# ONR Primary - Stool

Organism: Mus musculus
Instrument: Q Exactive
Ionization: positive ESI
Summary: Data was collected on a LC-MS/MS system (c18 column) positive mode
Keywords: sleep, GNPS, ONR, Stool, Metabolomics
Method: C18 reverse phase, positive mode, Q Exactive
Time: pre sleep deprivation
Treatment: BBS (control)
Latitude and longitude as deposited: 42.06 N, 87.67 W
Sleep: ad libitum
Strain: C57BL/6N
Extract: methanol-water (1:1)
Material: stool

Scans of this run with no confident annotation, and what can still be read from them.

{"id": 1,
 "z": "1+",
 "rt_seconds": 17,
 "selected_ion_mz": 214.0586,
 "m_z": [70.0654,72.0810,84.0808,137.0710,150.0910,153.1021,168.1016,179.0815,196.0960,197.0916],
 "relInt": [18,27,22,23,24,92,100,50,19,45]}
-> Best ion formula, uncertain: C6H13KN3O3+. Another ion of the same compound would help confirm this.

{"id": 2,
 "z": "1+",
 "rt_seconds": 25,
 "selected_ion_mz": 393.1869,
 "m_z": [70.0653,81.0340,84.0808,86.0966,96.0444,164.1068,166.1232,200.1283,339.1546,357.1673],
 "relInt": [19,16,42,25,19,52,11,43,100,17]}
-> Ion C16H29N2O9+, likely [M+H]+ of C16H28N2O9; structure open. Confidence 0.74.
Peak assignments: 339.1546 C16H23N2O6+ loss of 3 H2O | 200.1283 C10H18NO3+ loss of C6H11NO6 | 166.1232 C10H16NO+ | 164.1068 C10H14NO+ | 96.0444 C5H6NO+ | 86.0966 C5H12N+ | 84.0808 C5H10N+ | 81.0340 C5H5O+ | 70.0653 C4H8N+

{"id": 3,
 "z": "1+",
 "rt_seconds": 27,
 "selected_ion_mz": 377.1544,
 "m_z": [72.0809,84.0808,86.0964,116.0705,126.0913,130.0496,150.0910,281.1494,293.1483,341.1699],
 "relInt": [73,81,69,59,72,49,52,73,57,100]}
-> Small ions: 150.0910 C9H12NO+, 130.0496 C5H8NO3+, 126.0913 C7H12NO+, 116.0705 C5H10NO2+, 86.0964 C5H12N+, 84.0808 C5H10N+, 72.0809 C4H10N+. Possible markers: 86.0964 (leucine or isoleucine immonium), 84.0808 (lysine or pipecolate immonium).

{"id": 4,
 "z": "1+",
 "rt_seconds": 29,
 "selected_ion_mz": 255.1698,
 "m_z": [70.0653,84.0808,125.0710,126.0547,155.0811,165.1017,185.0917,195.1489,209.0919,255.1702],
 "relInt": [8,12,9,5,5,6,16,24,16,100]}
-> Best ion formula, uncertain: C13H23N2O3+. Another ion of the same compound would help confirm this. Confidence 0.80.
Peak assignments: 255.1702 C13H23N2O3+ precursor | 195.1489 C11H19N2O+ loss of C2H4O2 | 185.0917 C8H13N2O3+ loss of C5H10 | 165.1017 C9H13N2O+ loss of C4H10O2 | 155.0811 C7H11N2O2+ loss of C6H12O | 126.0547 C6H8NO2+ loss of C7H15NO | 125.0710 C6H9N2O+ loss of C7H14O2 | 84.0808 C5H10N+ loss of C8H13NO3 | 70.0653 C4H8N+ loss of C9H15NO3

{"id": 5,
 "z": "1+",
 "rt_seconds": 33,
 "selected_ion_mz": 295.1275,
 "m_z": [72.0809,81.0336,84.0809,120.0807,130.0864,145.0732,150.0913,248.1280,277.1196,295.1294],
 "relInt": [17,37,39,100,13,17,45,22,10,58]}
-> Best ion formula, uncertain: C14H19N2O5+. Likely class: Carboxylic acids and derivatives. Confidence 0.63.
Peak assignments: 295.1294 C14H19N2O5+ precursor | 150.0913 C9H12NO+ loss of C5H7NO4 | 130.0864 C6H12NO2+ loss of C8H7NO3 | 120.0807 C8H10N+ loss of C6H9NO5 | 84.0809 C5H10N+ | 81.0336 C5H5O+ | 72.0809 C4H10N+

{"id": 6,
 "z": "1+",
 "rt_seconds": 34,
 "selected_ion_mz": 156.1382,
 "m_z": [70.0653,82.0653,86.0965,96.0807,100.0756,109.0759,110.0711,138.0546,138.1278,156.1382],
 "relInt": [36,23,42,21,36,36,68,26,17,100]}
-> Ion formula C9H18NO+; adduct and structure open. Confidence 0.96.
Peak assignments: 156.1382 C9H18NO+ precursor | 138.1278 C9H16N+ loss of H2O | 100.0756 C5H10NO+ loss of C4H8 | 96.0807 C6H10N+ loss of C3H8O | 86.0965 C5H12N+ loss of C4H6O | 82.0653 C5H8N+ loss of C4H10O | 70.0653 C4H8N+ loss of C5H10O

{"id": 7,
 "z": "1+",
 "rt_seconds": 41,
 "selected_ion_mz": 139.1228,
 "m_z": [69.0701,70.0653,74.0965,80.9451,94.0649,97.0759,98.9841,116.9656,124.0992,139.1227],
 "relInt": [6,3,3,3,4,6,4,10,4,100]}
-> Ion formula C8H15N2+; adduct and structure open. Another ion of the same compound would help confirm this. Confidence 0.92.
Peak assignments: 139.1227 C8H15N2+ precursor | 97.0759 C5H9N2+ loss of C3H6 | 94.0649 C6H8N+ loss of C2H7N | 74.0965 C4H12N+ loss of C4H3N | 70.0653 C4H8N+ loss of C4H7N | 69.0701 C5H9+ loss of C3H6N2

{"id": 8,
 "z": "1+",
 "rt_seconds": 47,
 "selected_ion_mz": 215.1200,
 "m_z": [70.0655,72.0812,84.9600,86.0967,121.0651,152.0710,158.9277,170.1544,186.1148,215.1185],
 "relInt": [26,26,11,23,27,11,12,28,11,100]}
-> Small ions: 121.0651 C8H9O+, 86.0967 C5H12N+, 72.0812 C4H10N+, 70.0655 C4H8N+. Possible markers: 86.0967 (leucine or isoleucine immonium), 70.0655 (proline immonium).

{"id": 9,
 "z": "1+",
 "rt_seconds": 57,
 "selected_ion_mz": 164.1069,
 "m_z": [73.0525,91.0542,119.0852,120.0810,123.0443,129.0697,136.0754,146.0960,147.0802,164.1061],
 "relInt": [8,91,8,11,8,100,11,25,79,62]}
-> Tentatively 3-amino-4-phenylbutan-2-one, CC(=O)C(N)Cc1ccccc1 (C10H13NO, [M+H]+). Confidence 0.67.
Peak assignments: 164.1061 C10H14NO+ precursor | 147.0802 C10H11O+ loss of NH3 | 146.0960 C10H12N+ loss of H2O | 136.0754 C8H10NO+ loss of C2H4 | 129.0697 C10H9+ loss of H2O + NH3 | 120.0810 C8H10N+ loss of C2H4O | 119.0852 C9H11+ loss of CH3NO | 91.0542 C7H7+ loss of C3H7NO
Candidates for C10H13NO [M+H]+, with the chance of each: 3-amino-4-phenylbutan-2-one, CC(=O)C(N)Cc1ccccc1 0.67 | not listed 0.33

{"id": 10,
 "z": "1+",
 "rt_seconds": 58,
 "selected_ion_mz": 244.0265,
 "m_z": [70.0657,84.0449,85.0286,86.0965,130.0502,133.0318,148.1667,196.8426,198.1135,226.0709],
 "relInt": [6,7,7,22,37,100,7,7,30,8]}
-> Formula candidates: C9H10NO5S+ (score 0.79, explains 58%). If right, neutral C9H9NO5S, [M+H]+. Under C9H10NO5S+: fragments: 130.0502 C5H8NO3+, 85.0286 C4H5O2+, 84.0449 C4H6NO+.

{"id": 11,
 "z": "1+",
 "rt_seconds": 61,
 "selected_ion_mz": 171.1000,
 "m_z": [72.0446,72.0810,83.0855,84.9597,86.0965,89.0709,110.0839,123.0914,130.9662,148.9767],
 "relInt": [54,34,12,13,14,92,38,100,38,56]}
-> Small ions: 123.0914 C7H11N2+, 83.0855 C6H11+.

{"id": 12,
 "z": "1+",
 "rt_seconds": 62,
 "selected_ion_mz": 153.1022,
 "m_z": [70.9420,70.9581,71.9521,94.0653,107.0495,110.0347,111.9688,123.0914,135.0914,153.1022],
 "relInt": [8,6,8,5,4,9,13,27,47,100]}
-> Best ion formula, uncertain: C8H13N2O+. Another ion of the same compound would help confirm this. Confidence 0.55.
Peak assignments: 153.1022 C8H13N2O+ precursor | 135.0914 C8H11N2+ loss of H2O | 123.0914 C7H11N2+ loss of CH2O | 107.0495 C7H7O+ loss of CH6N2 | 94.0653 C6H8N+ loss of C2H5NO

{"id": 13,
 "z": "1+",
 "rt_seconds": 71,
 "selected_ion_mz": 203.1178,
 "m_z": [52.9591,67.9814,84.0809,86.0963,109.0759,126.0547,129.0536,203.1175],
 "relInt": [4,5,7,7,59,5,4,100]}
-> Ion C12H15N2O+, likely [M+H]+ of C12H14N2O; structure open. Confidence 0.88.
Peak assignments: 203.1175 C12H15N2O+ precursor | 109.0759 C6H9N2+ loss of C6H6O | 84.0809 C5H10N+ loss of C7H5NO

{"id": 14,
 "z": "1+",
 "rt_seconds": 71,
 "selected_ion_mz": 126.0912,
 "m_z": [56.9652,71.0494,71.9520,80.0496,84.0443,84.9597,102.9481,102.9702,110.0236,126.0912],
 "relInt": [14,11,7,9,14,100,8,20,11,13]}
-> Best ion formula, uncertain: C7H12NO+. Possibly formed in the source. Some main peaks are unassigned, so the spectrum may be mixed.

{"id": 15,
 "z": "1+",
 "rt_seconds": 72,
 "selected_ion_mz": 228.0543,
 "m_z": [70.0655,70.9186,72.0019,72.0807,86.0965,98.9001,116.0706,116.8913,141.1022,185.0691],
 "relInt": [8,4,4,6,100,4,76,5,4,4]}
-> Small ions: 116.0706 C5H10NO2+, 86.0965 C5H12N+, 72.0807 C4H10N+, 70.0655 C4H8N+. Possible markers: 86.0965 (leucine or isoleucine immonium).

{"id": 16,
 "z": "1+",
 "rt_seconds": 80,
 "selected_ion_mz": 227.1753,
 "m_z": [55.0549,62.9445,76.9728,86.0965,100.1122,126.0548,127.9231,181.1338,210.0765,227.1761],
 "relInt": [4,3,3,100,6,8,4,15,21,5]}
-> Ion C12H23N2O2+, likely [M+H]+ of C12H22N2O2; structure open. Confidence 0.85.
Peak assignments: 227.1761 C12H23N2O2+ precursor | 181.1338 C10H17N2O+ loss of C2H6O | 126.0548 C6H8NO2+ loss of C6H15N | 100.1122 C6H14N+ loss of C6H9NO2 | 86.0965 C5H12N+ loss of C7H11NO2
Candidates, with the chance of each: Leucylleucine, CC(C)CC(N)C(=O)NC(CC(C)C)C(=O)O as [M+H-H2O]+ 0.16 | Cyclo(L-leucyl-leucyl), CC(C)CC1NC(=O)C(CC(C)C)NC1=O as [M+H]+ 0.04 | not listed 0.80

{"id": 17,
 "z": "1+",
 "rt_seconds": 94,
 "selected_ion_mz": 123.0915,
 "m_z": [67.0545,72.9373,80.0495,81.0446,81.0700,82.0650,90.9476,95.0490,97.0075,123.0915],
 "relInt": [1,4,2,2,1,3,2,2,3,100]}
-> Best ion formula, uncertain: C7H11N2+.

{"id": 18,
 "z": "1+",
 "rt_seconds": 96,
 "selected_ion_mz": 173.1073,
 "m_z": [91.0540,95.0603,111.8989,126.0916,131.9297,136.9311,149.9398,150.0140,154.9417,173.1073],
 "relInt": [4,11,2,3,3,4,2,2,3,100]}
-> Best ion formula, uncertain: C11H13N2+.

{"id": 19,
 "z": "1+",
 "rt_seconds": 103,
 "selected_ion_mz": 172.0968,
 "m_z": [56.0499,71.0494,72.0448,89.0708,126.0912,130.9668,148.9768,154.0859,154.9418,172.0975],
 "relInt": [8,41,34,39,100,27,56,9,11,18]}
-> Ion C8H14NO3+, likely [M+H]+ of C8H13NO3; structure open. Confidence 0.89.
Peak assignments: 172.0975 C8H14NO3+ precursor | 154.0859 C8H12NO2+ loss of H2O | 126.0912 C7H12NO+ loss of CH2O2 | 72.0448 C3H6NO+ loss of C5H8O2 | 71.0494 C4H7O+ loss of C4H7NO2 | 56.0499 C3H6N+ loss of C5H8O3

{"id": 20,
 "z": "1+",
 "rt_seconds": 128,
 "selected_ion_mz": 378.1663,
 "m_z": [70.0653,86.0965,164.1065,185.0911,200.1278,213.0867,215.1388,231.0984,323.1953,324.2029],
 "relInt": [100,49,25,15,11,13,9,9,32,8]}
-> [M+H]+ of C18H23N3O6; a weak lead is Pro-Asp-Phe, O=C(O)CC(NC(=O)C1CCCN1)C(=O)NC(Cc1ccccc1)C(=O)O or something close to it. A better scan would help confirm this. Confidence 0.69.
Peak assignments: 215.1388 C10H19N2O3+ loss of C8H5NO3 | 213.0867 C9H13N2O4+ loss of C9H11NO2 | 200.1278 C10H18NO3+ loss of C8H6N2O3 | 185.0911 C8H13N2O3+ loss of C10H11NO3 | 164.1065 C10H14NO+ | 86.0965 C5H12N+ | 70.0653 C4H8N+
Candidates for C18H23N3O6 [M+H]+, with the chance of each: Pro-Asp-Phe, O=C(O)CC(NC(=O)C1CCCN1)C(=O)NC(Cc1ccccc1)C(=O)O 0.69 | not listed 0.31

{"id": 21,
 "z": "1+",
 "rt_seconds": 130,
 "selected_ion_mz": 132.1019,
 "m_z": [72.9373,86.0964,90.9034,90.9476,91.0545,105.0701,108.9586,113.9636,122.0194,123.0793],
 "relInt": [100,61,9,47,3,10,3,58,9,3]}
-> Ion C6H14NO2+, likely [M+H]+ of C6H13NO2; structure open. Some main peaks are unassigned, so the spectrum may be mixed.

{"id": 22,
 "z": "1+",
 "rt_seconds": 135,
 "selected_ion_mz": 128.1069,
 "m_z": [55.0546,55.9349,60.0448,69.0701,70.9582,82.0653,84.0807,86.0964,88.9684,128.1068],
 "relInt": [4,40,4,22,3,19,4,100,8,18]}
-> Ion C7H14NO+, likely [M+H]+ of C7H13NO; structure open. Confidence 0.71.
Peak assignments: 128.1068 C7H14NO+ precursor | 86.0964 C5H12N+ loss of C2H2O | 84.0807 C5H10N+ loss of C2H4O | 82.0653 C5H8N+ loss of C2H6O | 69.0701 C5H9+ loss of C2H5NO | 60.0448 C2H6NO+ loss of C5H8 | 55.0546 C4H7+ loss of C3H7NO
Candidates for C7H13NO [M+H]+, with the chance of each: 1-acetylpiperidine, CC(=O)N1CCCCC1 0.42 | N-[(E)-pent-1-enyl]acetamide, CCCC=CNC(C)=O 0.17 | N-[(E)-pent-2-en-2-yl]acetamide, CCC=C(C)NC(C)=O 0.06 | N-[(E)-pent-2-en-3-yl]acetamide, CC=C(CC)NC(C)=O 0.04 | not listed 0.31

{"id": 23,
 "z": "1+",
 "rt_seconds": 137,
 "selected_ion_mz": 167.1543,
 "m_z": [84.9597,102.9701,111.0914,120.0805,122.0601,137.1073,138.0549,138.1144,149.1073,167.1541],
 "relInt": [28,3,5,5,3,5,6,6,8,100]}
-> Best ion formula, uncertain: C10H19N2+. Another ion of the same compound would help confirm this.

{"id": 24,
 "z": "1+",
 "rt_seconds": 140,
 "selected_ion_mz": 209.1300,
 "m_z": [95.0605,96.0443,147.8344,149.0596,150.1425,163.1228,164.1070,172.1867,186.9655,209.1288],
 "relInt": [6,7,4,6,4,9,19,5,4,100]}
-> Small ions: 164.1070 C10H14NO+, 163.1228 C10H15N2+, 96.0443 C5H6NO+, 95.0605 C5H7N2+.

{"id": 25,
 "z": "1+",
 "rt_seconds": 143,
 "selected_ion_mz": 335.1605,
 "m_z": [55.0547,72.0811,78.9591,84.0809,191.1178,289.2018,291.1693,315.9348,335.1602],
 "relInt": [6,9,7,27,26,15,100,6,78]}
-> Best ion formula, uncertain: C17H23N2O5+. A better scan would help confirm this. Confidence 0.64.
Peak assignments: 335.1602 C17H23N2O5+ precursor | 291.1693 C16H23N2O3+ loss of CO2 | 191.1178 C11H15N2O+ loss of C6H8O4 | 84.0809 C5H10N+ | 72.0811 C4H10N+ | 55.0547 C4H7+

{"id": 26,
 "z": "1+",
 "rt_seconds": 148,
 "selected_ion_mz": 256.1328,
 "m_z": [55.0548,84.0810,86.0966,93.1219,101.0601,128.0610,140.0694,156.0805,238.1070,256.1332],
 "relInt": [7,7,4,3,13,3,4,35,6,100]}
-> Ion C16H18NO2+, likely [M]+ of C16H18NO2; structure open. Likely class: Pyridines and derivatives. Confidence 0.88.
Peak assignments: 256.1332 C16H18NO2+ precursor | 156.0805 C11H10N+ loss of C5H8O2 | 101.0601 C5H9O2+ loss of C11H9N | 86.0966 C5H12N+ loss of C11H6O2 | 84.0810 C5H10N+ loss of C11H8O2 | 55.0548 C4H7+
Candidates for C16H18NO2 [M]+, with the chance of each: O=C(O)CCCC[n+]1ccc(-c2ccccc2)cc1 (in silico) 0.18 | not listed 0.82

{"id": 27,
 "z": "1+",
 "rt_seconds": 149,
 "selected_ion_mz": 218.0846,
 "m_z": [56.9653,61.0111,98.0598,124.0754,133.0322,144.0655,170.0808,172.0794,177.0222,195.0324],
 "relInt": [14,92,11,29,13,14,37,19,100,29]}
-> Neutral losses: CH2O2 to 172.0794, CH4S to 170.0808. Small ions: 144.0655 C6H10NO3+, 124.0754 C7H10NO+, 98.0598 C5H8NO+.

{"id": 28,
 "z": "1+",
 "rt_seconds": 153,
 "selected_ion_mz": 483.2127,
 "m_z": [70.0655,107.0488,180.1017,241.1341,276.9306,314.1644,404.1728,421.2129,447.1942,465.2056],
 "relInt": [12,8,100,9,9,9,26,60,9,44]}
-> Ion C26H31N2O7+, likely [M+H]+ of C26H30N2O7; structure open. Confidence 0.87.
Peak assignments: 421.2129 C25H29N2O4+ loss of CH2O3 | 404.1728 C24H24N2O4+• | 241.1341 C15H17N2O+ | 180.1017 C10H14NO2+ | 107.0488 C7H7O+ | 70.0655 C4H8N+

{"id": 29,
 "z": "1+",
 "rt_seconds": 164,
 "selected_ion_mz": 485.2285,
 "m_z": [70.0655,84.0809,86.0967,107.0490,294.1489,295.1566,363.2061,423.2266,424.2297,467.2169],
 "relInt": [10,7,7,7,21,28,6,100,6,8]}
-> Formula candidates: C27H37N2O2S2+ (score 0.54, explains 95%); C26H33N2O7+ (score 0.28, explains 89%). If right, neutral C27H36N2O2S2, [M+H]+. Under C27H37N2O2S2+: assigned ions: 467.2169 C27H35N2OS2+, 363.2061 C23H27N2O2+, 294.1489 C19H20NO2+, 107.0490 C7H7O+, 86.0967 C5H12N+, 84.0809 C5H10N+, 70.0655 C4H8N+.

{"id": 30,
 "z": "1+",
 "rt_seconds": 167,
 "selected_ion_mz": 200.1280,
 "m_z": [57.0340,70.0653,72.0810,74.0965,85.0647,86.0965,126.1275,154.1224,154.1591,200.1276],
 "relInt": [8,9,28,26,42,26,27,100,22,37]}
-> Ion formula C10H18NO3+; adduct and structure open. A better scan would help confirm this. Confidence 0.97.
Peak assignments: 200.1276 C10H18NO3+ precursor | 154.1224 C9H16NO+ loss of CH2O2 | 126.1275 C8H16N+ loss of C2H2O3 | 86.0965 C5H12N+ loss of C5H6O3 | 85.0647 C5H9O+ loss of C5H9NO2 | 74.0965 C4H12N+ loss of C6H6O3 | 72.0810 C4H10N+ loss of C6H8O3 | 70.0653 C4H8N+ loss of C6H10O3 | 57.0340 C3H5O+ loss of C7H13NO2

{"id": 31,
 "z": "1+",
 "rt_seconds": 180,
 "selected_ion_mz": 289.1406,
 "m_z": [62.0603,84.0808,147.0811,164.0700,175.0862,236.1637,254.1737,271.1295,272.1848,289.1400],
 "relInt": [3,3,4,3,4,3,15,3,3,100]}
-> Neutral losses: H2O to 271.1295. Small ions: 84.0808 C5H10N+, 62.0603 C2H8NO+. Possible markers: 84.0808 (lysine or pipecolate immonium).

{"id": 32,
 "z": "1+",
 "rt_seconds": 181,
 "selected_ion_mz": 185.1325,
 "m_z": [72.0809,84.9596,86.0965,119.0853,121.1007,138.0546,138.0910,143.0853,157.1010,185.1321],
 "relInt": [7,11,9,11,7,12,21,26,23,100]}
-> Neutral losses: C2H4 to 157.1010, C3H6 to 143.0853. Small ions: 157.1010 C12H13+, 143.0853 C11H11+, 119.0853 C9H11+.

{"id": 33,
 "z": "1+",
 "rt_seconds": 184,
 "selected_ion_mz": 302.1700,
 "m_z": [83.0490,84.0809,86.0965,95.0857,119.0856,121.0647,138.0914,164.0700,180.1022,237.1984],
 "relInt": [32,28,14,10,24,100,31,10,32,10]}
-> Formula candidates: C13H24N3O5+ (score 0.63, explains 94%). If right, neutral C13H23N3O5, [M+H]+. Under C13H24N3O5+: assigned ions: 180.1022 C10H14NO2+, 164.0700 C9H10NO2+, 138.0914 C8H12NO+, 121.0647 C8H9O+, 119.0856 C9H11+, 95.0857 C7H11+, 86.0965 C5H12N+, 84.0809 C5H10N+, 83.0490 C5H7O+.

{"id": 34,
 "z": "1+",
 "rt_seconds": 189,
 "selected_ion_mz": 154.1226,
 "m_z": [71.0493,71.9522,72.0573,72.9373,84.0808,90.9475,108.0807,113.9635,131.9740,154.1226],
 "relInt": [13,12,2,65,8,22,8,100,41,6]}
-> Ion formula C9H16NO+; adduct and structure open. Some main peaks are unassigned, so the spectrum may be mixed.
